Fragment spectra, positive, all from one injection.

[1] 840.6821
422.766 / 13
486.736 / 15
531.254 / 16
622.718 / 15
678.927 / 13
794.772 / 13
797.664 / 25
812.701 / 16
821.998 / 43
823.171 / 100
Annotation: Ion formula probably C49H95NO7P+. This scan alone may not settle the call. Eluted at 67.5 min.

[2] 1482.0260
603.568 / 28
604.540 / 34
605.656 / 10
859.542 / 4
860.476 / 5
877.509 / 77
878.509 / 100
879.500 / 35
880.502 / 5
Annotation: Ion formula probably C81H150NaO17P2+. What was isolated is the M+2 isotope of that ion. Eluted at 67.5 min.

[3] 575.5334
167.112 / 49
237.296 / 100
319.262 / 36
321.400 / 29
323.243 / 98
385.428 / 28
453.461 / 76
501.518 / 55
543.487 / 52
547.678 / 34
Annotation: Ion formula probably C36H72NaO3+. This ion alone may not settle the call. Eluted at 67.5 min.

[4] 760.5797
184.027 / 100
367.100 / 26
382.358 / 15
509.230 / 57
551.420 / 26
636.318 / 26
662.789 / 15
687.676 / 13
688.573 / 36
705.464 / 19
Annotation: Ion formula probably C42H83NO8P+. This scan alone may not settle the call. Eluted at 67.6 min.

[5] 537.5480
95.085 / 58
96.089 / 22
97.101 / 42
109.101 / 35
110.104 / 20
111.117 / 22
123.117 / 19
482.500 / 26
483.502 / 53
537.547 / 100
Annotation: Low-mass fragments fit 123.117 C9H15+, 111.117 C8H15+, 109.101 C8H13+, 97.101 C7H13+, 95.085 C7H11+. Eluted at 67.6 min.

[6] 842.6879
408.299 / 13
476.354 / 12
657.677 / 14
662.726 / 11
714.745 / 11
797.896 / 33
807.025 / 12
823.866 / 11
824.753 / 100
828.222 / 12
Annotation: Ion formula probably C49H95NO7P+. What was isolated is the M+2 isotope of that ion. Eluted at 67.6 min.

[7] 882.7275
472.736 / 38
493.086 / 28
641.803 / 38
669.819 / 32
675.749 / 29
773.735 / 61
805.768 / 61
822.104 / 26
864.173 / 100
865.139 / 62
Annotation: Composition C59H96NO4+; not identified further. This scan alone may not settle the call. Eluted at 67.6 min.

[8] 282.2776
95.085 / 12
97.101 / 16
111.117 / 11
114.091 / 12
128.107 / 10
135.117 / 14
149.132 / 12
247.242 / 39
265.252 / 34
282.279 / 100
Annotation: A weak lead: FA 18:1 amide, C18H35NO, [M+H]+. Confidence 0.53. Eluted at 67.7 min.
Peak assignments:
95.085 C7H11+
97.101 C7H13+
111.117 C8H15+
114.091 C6H12NO+
128.107 C7H14NO+
135.117 C10H15+
149.132 C11H17+
247.242 C18H31+ (H2O + NH3 lost)
265.252 C18H33O+ (NH3 lost)
282.279 precursor

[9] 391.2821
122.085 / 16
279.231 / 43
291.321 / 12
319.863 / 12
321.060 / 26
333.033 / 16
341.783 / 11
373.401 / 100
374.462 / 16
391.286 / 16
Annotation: Ion formula probably C24H39O4+. This scan alone may not settle the call. Some main peaks are unassigned, so the spectrum may be mixed. Eluted at 67.7 min.

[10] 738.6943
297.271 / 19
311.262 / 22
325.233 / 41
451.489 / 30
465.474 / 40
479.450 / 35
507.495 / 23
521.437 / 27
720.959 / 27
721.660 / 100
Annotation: Ion formula probably C46H92NO5+. Eluted at 67.8 min.

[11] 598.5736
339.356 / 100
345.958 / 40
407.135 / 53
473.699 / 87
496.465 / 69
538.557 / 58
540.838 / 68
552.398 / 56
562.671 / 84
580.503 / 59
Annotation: Ion formula probably C37H76NO4+. Eluted at 67.9 min.

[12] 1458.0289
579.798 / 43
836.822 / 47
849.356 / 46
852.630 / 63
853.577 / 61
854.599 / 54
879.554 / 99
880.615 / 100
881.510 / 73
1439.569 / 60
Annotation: Ion formula probably C81H151O17P2+. This ion alone may not settle the call. Some main peaks are unassigned, so the spectrum may be mixed. Eluted at 67.9 min.

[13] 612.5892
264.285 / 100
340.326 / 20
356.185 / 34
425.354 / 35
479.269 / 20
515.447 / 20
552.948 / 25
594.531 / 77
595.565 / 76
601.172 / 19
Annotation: Ion formula probably C38H78NO4+. Eluted at 67.9 min.

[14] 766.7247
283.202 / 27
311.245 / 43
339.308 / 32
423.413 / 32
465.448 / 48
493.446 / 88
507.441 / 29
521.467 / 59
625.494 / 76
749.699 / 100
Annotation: Ion formula probably C48H96NO5+. Eluted at 68.0 min.

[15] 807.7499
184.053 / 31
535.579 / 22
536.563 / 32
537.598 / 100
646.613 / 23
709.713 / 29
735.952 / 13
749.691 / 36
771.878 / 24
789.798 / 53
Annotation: Ion formula probably C50H99N2O5+. This ion alone may not settle the call. Confidence 0.81. Eluted at 68.0 min.
Peak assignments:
535.579 C37H75O+
537.598 C37H77O+
646.613 C42H80NO3+

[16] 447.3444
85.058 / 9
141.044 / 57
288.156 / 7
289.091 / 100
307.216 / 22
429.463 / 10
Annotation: Ion formula probably C28H47O4+. This scan alone may not settle the call. Some main peaks are unassigned, so the spectrum may be mixed. Eluted at 68.0 min.

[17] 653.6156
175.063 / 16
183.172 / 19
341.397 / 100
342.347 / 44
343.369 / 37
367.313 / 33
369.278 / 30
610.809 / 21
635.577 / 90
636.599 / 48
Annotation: Ion formula probably C40H81N2O4+. This ion alone may not settle the call. Eluted at 68.1 min.

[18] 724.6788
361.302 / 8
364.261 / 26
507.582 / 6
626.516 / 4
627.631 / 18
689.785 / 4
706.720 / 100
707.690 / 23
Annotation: Ion formula probably C45H90NO5+. Some main peaks are unassigned, so the spectrum may be mixed. Eluted at 68.1 min.

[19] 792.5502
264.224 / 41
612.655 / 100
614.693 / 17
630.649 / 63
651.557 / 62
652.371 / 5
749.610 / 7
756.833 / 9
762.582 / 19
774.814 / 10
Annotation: Composition C45H79NO8P+; not identified further. This scan alone may not settle the call. Some main peaks are unassigned, so the spectrum may be mixed. Eluted at 68.1 min.

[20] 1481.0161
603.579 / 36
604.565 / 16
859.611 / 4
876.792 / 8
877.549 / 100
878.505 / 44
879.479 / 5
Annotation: Ion formula probably C81H150NaO17P2+. What was isolated is the M+1 isotope of that ion. Eluted at 68.2 min.

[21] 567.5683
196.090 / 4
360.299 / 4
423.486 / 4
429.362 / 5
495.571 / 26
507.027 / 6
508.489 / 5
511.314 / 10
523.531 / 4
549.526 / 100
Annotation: Ion formula probably C37H75O3+. This scan alone may not settle the call. Eluted at 68.3 min.

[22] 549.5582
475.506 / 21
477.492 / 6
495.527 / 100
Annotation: Ion formula probably C37H73O2+. This scan alone may not settle the call. Eluted at 68.3 min.

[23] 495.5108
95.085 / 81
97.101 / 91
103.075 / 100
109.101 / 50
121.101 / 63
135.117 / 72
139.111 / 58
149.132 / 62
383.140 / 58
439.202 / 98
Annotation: Ion formula probably C33H67O2+. Confidence 0.59. Eluted at 68.3 min.
Peak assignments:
95.085 C7H11+
97.101 C7H13+
103.075 C5H11O2+
109.101 C8H13+
121.101 C9H13+
135.117 C10H15+
139.111 C9H15O+
149.132 C11H17+

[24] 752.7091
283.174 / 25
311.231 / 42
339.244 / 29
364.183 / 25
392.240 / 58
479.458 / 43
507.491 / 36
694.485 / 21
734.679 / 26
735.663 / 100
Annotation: Ion formula probably C47H94NO5+. Eluted at 68.4 min.

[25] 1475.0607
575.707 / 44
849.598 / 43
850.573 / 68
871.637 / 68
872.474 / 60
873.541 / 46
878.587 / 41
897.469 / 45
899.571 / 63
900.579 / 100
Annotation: Ion formula probably C81H154NO17P2+. This scan alone may not settle the call. Some main peaks are unassigned, so the spectrum may be mixed. Eluted at 68.4 min.

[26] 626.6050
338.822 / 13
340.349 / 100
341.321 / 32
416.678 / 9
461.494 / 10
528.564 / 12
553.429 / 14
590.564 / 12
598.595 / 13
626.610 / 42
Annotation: Ion formula probably C39H80NO4+. This scan alone may not settle the call. Eluted at 68.4 min.

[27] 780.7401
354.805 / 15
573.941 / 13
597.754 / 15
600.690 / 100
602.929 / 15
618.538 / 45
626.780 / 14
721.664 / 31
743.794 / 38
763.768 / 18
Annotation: Ion formula probably C49H98NO5+. Eluted at 68.5 min.

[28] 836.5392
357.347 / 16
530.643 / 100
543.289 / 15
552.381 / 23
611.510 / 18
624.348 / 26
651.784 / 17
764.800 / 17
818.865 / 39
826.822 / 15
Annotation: Composition C46H79NO10P+; not identified further. This scan alone may not settle the call. Eluted at 68.5 min.

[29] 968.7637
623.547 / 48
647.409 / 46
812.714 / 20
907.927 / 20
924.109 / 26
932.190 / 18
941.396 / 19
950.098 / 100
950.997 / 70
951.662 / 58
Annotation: Ion formula probably C63H102NO6+. Eluted at 68.7 min.

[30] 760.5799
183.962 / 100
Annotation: Ion formula probably C42H83NO8P+. This scan alone may not settle the call. Eluted at 68.7 min.

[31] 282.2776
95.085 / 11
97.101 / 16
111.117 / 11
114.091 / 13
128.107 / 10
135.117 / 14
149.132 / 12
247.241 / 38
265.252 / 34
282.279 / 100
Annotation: A weak lead: FA 18:1 amide, C18H35NO, [M+H]+. Confidence 0.53. Eluted at 68.7 min.
Peak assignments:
95.085 C7H11+
97.101 C7H13+
111.117 C8H15+
114.091 C6H12NO+
128.107 C7H14NO+
135.117 C10H15+
149.132 C11H17+
247.241 C18H31+ (H2O + NH3 lost)
265.252 C18H33O+ (NH3 lost)
282.279 precursor

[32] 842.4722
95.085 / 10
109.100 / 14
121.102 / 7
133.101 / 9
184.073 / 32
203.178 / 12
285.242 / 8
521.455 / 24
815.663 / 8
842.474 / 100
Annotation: Low-mass fragments fit 133.101 C10H13+, 109.100 C8H13+, 95.085 C7H11+. Eluted at 68.8 min.

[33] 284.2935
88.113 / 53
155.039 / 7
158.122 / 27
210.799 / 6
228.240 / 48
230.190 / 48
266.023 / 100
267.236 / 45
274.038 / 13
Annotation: Composition C18H38NO+; not identified further. Eluted at 68.9 min.

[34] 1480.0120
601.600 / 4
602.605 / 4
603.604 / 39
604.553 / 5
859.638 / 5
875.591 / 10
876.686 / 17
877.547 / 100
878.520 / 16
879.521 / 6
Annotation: Ion formula probably C81H150NaO17P2+. This scan alone may not settle the call. Some main peaks are unassigned, so the spectrum may be mixed. Eluted at 68.9 min.

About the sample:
Organism: Mus musculus
MS platform: LTQ Orbitrap Velos
Preparation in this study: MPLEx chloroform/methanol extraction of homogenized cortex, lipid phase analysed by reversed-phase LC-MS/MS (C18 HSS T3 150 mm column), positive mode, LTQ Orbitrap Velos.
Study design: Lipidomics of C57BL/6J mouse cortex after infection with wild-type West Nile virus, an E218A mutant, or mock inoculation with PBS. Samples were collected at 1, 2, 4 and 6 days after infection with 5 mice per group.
Extract: MPLEx chloroform/methanol, lipid phase
Time: 6 days
Strain: C57BL/6J
Material: brain cortex
Method: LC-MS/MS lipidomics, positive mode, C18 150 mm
Treatment: wild-type West Nile virus
Study: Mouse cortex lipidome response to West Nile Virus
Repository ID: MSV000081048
